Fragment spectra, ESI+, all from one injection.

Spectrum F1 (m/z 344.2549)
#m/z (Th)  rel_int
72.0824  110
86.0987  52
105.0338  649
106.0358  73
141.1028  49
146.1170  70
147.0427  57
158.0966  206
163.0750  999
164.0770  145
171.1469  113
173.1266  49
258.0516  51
Formula candidates: C17H34N3O4+ (60% of fragment height). Elutes at 245 s.

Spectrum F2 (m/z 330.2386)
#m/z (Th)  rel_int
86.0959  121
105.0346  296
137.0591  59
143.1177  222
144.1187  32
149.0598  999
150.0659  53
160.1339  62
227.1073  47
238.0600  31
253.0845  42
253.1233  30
Formula candidates: C16H32N3O4+ (44% of fragment height). By mass alone: 143.1177 C7H15N2O+, 86.0959 C5H12N+. Elutes at 262 s.

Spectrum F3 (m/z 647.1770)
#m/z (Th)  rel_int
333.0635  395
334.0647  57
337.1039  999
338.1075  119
Formula candidates: C22H35N2O20+ (100% of fragment height). Elutes at 263 s.

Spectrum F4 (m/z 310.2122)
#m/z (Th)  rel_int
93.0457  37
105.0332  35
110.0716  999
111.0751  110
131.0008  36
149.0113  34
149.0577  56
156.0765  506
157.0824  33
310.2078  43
[M+H]+ of C16H27N3O3; best candidate, uncertain: C10:0 N-Acyl Histidine, CCCCCCCCCC(=O)NC(Cc1cnc[nH]1)C(=O)O. Likely class: Carboxylic acids and derivatives. Confidence 0.60. Elutes at 290 s.
Structure candidates for C16H27N3O3 [M+H]+, most likely first: C10:0 N-Acyl Histidine, CCCCCCCCCC(=O)NC(Cc1cnc[nH]1)C(=O)O 0.60; not listed 0.40
Peak formulas, by exact mass: 110.0716: C5H8N3+; 156.0765: C6H10N3O2+

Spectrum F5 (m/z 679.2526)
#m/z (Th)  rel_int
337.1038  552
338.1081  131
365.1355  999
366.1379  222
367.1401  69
Formula candidates: C38H40NaO10+ (95% of fragment height). Elutes at 292 s.

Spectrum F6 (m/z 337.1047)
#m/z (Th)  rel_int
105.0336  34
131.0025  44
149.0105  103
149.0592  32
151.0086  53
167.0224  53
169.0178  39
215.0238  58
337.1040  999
Ion formula C18H18NaO5+; adduct and structure open. Another ion of the same compound would help confirm this. Elutes at 293 s.

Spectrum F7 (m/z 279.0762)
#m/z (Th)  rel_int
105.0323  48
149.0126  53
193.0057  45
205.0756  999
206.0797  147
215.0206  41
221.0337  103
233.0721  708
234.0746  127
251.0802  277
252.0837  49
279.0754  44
Precursor loses CO to 251.0802, C2H2O3 to 205.0756. Elutes at 308 s.

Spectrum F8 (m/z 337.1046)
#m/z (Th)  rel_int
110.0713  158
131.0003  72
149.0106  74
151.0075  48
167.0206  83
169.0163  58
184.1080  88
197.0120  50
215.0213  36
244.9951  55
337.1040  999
Ion formula C18H18NaO5+; adduct and structure open. Another ion of the same compound would help confirm this. Elutes at 323 s.

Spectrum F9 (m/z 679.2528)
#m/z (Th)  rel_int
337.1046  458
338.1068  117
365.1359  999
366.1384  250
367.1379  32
Formula candidates: C26H44N2NaO17+ (96% of fragment height). Elutes at 323 s.

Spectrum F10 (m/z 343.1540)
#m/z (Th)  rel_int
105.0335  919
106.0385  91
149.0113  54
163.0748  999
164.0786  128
[M+H]+ of C20H22O5; probably Di(propylene glycol) dibenzoate, CC(COCC(C)OC(=O)c1ccccc1)OC(=O)c1ccccc1 or a near isomer. Likely class: Benzene and substituted derivatives. Confidence 0.84. Elutes at 364 s.
Structure candidates for C20H22O5 [M+H]+, most likely first: Di(propylene glycol) dibenzoate, CC(COCC(C)OC(=O)c1ccccc1)OC(=O)c1ccccc1 0.31; 2-(2-benzoyloxypropoxy)propyl benzoate, CC(COC(=O)c1ccccc1)OCC(C)OC(=O)c1ccccc1 0.11; 3-(3-benzoyloxypropoxy)propyl benzoate, O=C(OCCCOCCCOC(=O)c1ccccc1)c1ccccc1 0.10; 2-(1-benzoyloxypropan-2-yloxy)propyl benzoate, CC(COC(=O)c1ccccc1)OC(C)COC(=O)c1ccccc1 0.09; not listed 0.39
Peak formulas, by exact mass: 105.0335: C7H5O+; 163.0748: C10H11O2+

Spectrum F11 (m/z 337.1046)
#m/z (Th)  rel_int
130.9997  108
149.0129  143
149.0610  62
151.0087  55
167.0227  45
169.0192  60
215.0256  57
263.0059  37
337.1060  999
Ion formula C18H18NaO5+; adduct and structure open. Another ion of the same compound would help confirm this. Elutes at 419 s.

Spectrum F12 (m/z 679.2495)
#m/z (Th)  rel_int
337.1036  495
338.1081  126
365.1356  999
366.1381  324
Formula candidates: C38H40NaO10+ (100% of fragment height). Elutes at 421 s.

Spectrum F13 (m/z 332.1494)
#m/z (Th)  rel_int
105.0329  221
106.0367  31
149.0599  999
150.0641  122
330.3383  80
[M+NH4]+ of C18H18O5; probably Diethylene glycol dibenzoate, O=C(OCCOCCOC(=O)c1ccccc1)c1ccccc1 or a near isomer. Confidence 0.89. Elutes at 426 s.
Structure candidates for C18H18O5 [M+NH4]+, most likely first: Diethylene glycol dibenzoate, O=C(OCCOCCOC(=O)c1ccccc1)c1ccccc1 0.49; not listed 0.51
Peak formulas, by exact mass: 105.0329: C7H5O+; 149.0599: C9H9O2+

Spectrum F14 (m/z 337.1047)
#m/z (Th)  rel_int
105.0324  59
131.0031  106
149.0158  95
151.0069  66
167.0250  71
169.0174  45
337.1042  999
Ion formula C18H18NaO5+; adduct and structure open. Another ion of the same compound would help confirm this. Elutes at 451 s.

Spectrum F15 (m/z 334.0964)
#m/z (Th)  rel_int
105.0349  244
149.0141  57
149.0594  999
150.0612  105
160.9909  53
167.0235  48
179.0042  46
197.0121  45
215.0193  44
Not annotated. Elutes at 470 s.

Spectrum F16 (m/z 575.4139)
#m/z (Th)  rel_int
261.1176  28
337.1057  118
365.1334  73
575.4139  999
Ion formula C29H60NaO9+; adduct and structure open. Another ion of the same compound would help confirm this. Elutes at 487 s.

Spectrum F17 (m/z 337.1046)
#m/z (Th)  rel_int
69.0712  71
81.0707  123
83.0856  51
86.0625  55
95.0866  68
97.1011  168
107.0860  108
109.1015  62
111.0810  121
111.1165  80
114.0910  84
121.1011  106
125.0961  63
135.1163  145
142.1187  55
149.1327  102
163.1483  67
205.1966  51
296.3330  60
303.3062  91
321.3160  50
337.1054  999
Ion formula probably C18H18NaO5+. This spectrum alone may not be enough to confirm it. Elutes at 585 s.

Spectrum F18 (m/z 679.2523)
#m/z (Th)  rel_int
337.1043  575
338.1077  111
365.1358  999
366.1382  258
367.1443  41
Formula candidates: C26H44N2NaO17+ (96% of fragment height). Elutes at 609 s.

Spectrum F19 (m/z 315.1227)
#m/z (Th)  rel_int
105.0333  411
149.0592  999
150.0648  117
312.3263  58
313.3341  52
[M+H]+ of C18H18O5; probably Diethylene glycol dibenzoate, O=C(OCCOCCOC(=O)c1ccccc1)c1ccccc1 or a near isomer. Confidence 0.89. Elutes at 614 s.
Structure candidates for C18H18O5 [M+H]+, most likely first: Diethylene glycol dibenzoate, O=C(OCCOCCOC(=O)c1ccccc1)c1ccccc1 0.42; not listed 0.58
Peak formulas, by exact mass: 105.0333: C7H5O+; 149.0592: C9H9O2+

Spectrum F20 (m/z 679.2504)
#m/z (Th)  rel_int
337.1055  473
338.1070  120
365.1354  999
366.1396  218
Formula candidates: C38H40NaO10+ (100% of fragment height). Elutes at 673 s.

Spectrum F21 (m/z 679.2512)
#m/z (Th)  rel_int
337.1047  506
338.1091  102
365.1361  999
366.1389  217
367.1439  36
Formula candidates: C38H40NaO10+ (96% of fragment height). Elutes at 704 s.

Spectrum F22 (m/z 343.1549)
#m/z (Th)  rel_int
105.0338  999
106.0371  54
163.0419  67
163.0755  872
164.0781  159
[M+H]+ of C20H22O5; probably Di(propylene glycol) dibenzoate, CC(COCC(C)OC(=O)c1ccccc1)OC(=O)c1ccccc1 or a near isomer. Likely class: Benzene and substituted derivatives. Confidence 0.84. Elutes at 811 s.
Structure candidates for C20H22O5 [M+H]+, most likely first: Di(propylene glycol) dibenzoate, CC(COCC(C)OC(=O)c1ccccc1)OC(=O)c1ccccc1 0.30; 2-(2-benzoyloxypropoxy)propyl benzoate, CC(COC(=O)c1ccccc1)OCC(C)OC(=O)c1ccccc1 0.11; 3-(3-benzoyloxypropoxy)propyl benzoate, O=C(OCCCOCCCOC(=O)c1ccccc1)c1ccccc1 0.10; 2-(1-benzoyloxypropan-2-yloxy)propyl benzoate, CC(COC(=O)c1ccccc1)OC(C)COC(=O)c1ccccc1 0.09; not listed 0.40
Peak formulas, by exact mass: 105.0338: C7H5O+; 163.0755: C10H11O2+

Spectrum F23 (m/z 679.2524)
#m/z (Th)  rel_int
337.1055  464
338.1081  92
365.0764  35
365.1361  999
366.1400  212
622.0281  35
Formula candidates: C26H44N2NaO17+ (94% of fragment height). Elutes at 812 s.

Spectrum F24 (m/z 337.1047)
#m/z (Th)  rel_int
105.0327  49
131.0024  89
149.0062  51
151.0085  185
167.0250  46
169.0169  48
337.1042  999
Ion formula C18H18NaO5+; adduct and structure open. Another ion of the same compound would help confirm this. Elutes at 832 s.

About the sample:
Source given for the study: food metagenome
MS platform: maXis
Method: dilution 1x
Material: Lorimar 2014 80% Sangiovese, 15% Merlot, 5 % Cabernet Sauvignon-15.3% ABV
Data set: GFOP - subsets - Qemistree
MassIVE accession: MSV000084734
